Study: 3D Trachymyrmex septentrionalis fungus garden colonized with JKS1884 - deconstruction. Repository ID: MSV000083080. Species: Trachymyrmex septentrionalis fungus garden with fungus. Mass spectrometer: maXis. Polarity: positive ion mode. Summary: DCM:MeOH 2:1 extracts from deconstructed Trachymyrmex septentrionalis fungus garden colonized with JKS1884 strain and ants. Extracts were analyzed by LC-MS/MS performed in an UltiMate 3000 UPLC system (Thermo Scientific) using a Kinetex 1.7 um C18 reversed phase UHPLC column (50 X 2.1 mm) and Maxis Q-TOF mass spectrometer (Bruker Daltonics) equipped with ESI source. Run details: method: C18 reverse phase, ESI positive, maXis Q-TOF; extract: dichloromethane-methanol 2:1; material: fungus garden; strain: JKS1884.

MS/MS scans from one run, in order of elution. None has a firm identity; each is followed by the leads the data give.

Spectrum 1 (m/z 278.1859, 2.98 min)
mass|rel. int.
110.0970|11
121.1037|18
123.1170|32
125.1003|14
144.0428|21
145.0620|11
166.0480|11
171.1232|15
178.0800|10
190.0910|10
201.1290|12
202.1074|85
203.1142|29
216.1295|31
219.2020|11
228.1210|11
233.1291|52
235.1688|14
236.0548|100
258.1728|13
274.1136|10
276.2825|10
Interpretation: Losses from the precursor: C2H7N to 233.1291. Fragments with one fitting formula: 123.1170 C9H15+, 110.0970 C7H12N+.

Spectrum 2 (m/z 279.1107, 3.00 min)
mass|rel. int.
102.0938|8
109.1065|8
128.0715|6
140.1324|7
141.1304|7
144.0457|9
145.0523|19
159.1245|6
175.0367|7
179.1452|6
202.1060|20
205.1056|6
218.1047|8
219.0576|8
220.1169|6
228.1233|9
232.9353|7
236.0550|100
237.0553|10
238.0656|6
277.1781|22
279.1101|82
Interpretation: Ion C15H16N2NaO2+, likely [M+Na]+ of C15H16N2O2; structure open. A better scan would help confirm this.
Annotated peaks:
- 128.0715 = C6H10NO2+
- 145.0523 = C9H7NO+•
- 236.0550 = C12H9N2NaO2+•
- 279.1101 = C15H16N2NaO2+ (precursor)
Chance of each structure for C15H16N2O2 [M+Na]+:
- 14% Quinolactacin B, CC(C)C1N=C(O)c2c1n(C)c1ccccc1c2=O
- 86% something else

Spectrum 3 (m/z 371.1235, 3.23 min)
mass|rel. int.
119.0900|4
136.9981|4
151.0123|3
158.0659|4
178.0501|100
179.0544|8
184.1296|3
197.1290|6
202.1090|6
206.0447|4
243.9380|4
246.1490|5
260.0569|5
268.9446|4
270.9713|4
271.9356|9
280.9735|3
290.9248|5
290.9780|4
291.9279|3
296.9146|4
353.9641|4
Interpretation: Tentative composition C19H19N2O6+.
Annotated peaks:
- 178.0501 = C9H8NO3+
- 206.0447 = C10H8NO4+
- 260.0569 = C13H10NO5+

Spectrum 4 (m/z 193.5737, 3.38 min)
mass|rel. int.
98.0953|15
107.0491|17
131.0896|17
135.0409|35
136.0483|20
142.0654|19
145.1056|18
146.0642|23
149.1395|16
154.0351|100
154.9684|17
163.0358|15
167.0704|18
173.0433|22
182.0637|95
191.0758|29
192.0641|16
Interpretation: Unassigned.

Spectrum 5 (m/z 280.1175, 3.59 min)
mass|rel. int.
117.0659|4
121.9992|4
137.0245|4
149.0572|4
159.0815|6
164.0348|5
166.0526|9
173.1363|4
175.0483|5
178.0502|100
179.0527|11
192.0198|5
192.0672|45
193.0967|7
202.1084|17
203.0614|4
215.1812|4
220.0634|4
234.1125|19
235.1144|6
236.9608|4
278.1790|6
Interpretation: The ion is C14H18NO5+. A better scan would help confirm this.
Annotated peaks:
- 137.0245 = C7H5O3+
- 159.0815 = C11H11O+
- 164.0348 = C8H6NO3+
- 178.0502 = C9H8NO3+
- 234.1125 = C13H16NO3+ (CH2O2 lost)

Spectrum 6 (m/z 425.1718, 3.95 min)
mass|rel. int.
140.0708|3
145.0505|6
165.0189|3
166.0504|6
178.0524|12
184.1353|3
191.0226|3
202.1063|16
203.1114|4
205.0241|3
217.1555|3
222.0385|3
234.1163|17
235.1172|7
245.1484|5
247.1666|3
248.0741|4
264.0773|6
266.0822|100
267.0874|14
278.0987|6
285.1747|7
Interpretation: Ion C23H25N2O6+, likely [M+H]+ of C23H24N2O6; structure open. Class: Carboxylic acids and derivatives.
Annotated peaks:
- 145.0505 = C6H9O4+
- 166.0504 = C8H8NO3+
- 234.1163 = C16H14N2+•
- 266.0822 = C16H12NO3+

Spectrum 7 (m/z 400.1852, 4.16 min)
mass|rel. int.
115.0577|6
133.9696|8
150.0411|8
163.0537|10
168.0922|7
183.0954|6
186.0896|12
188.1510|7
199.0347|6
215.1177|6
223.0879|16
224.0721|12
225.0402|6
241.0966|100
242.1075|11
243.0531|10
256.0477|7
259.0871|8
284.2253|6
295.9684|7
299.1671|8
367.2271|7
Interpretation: Ion C21H26N3O5+, likely [M+H]+ of C21H25N3O5; structure open.
Annotated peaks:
- 163.0537 = C13H7+
- 199.0347 = C7H7N2O5+
- 215.1177 = C13H15N2O+
- 223.0879 = C14H11N2O+
- 224.0721 = C14H10NO2+
- 241.0966 = C14H13N2O2+

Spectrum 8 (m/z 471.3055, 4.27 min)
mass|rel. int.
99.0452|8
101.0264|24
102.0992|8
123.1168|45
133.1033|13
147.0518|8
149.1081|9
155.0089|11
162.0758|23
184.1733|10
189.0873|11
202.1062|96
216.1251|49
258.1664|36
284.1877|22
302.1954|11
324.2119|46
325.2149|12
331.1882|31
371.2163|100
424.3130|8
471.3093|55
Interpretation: Tentative composition C24H43N2O7+. A better scan would help confirm this.
Annotated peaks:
- 99.0452 = C5H7O2+
- 123.1168 = C9H15+
- 149.1081 = C9H13N2+
- 155.0089 = C5H3N2O4+
- 162.0758 = C6H12NO4+
- 189.0873 = C7H13N2O4+
- 216.1251 = C13H16N2O+•
- 284.1877 = C15H26NO4+
- 302.1954 = C15H28NO5+
- 331.1882 = C15H27N2O6+
- 371.2163 = C18H31N2O6+
- 471.3093 = C24H43N2O7+ (precursor)

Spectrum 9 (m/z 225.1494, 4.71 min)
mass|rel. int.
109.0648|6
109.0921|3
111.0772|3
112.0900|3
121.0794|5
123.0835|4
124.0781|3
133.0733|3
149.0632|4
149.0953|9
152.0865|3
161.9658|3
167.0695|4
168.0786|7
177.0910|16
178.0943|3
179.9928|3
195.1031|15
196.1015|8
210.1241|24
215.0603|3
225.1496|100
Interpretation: Tentative composition C13H21O3+. The call may need more than this one scan.

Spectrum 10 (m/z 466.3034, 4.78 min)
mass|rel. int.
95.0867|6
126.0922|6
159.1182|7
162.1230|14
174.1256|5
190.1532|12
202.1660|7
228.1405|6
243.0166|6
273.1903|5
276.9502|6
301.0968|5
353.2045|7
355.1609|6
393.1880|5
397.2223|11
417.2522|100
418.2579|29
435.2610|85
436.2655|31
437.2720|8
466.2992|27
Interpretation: Losses from the precursor: CH5N to 435.2610. Fragments with one fitting formula: 126.0922 C7H12NO+.

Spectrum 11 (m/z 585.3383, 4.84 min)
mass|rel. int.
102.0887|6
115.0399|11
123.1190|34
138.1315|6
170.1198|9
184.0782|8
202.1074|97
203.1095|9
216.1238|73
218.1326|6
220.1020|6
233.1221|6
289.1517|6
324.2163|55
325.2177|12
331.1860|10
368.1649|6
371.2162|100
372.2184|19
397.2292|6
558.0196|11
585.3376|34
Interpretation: Fragments with one fitting formula: 115.0399 C5H7O3+.

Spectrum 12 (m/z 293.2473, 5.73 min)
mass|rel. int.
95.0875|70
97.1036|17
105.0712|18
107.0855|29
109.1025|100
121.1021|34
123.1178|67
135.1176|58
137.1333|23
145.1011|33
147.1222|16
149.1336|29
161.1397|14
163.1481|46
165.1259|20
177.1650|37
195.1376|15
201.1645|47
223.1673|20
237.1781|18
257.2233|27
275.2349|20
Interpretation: The ion is C19H33O2+.

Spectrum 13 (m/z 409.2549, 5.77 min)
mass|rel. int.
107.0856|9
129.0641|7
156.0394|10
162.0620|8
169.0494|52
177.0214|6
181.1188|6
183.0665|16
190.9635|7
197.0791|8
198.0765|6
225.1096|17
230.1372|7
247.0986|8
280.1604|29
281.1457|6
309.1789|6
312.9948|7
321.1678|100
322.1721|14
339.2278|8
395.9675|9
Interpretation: Fragments with one fitting formula: 107.0856 C8H11+.

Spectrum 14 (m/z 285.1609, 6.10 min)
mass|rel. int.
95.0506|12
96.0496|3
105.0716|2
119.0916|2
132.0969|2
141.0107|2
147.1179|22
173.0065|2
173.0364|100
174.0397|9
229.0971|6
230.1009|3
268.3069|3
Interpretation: Ion C15H26O3P+, likely [M+H]+ of C15H25O3P; structure open. A better scan would help confirm this.
Annotated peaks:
- 147.1179 = C11H15+
- 173.0364 = C7H10O3P+

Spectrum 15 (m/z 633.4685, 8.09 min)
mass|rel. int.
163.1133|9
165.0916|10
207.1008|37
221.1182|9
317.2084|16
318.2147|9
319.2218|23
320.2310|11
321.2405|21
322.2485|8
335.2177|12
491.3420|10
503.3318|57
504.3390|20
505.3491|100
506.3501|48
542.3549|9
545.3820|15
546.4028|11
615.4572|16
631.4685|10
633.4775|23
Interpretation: Tentative composition C36H66NaO7+. The call may need more than this one scan.
Annotated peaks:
- 165.0916 = C10H13O2+
- 207.1008 = C12H15O3+
- 221.1182 = C13H17O3+
- 317.2084 = C18H30NaO3+
- 321.2405 = C18H34NaO3+
- 505.3491 = C28H50NaO6+
- 545.3820 = C31H54NaO6+ (C5H12O lost)
- 615.4572 = C36H64NaO6+ (H2O lost)
- 633.4775 = C36H66NaO7+ (precursor)
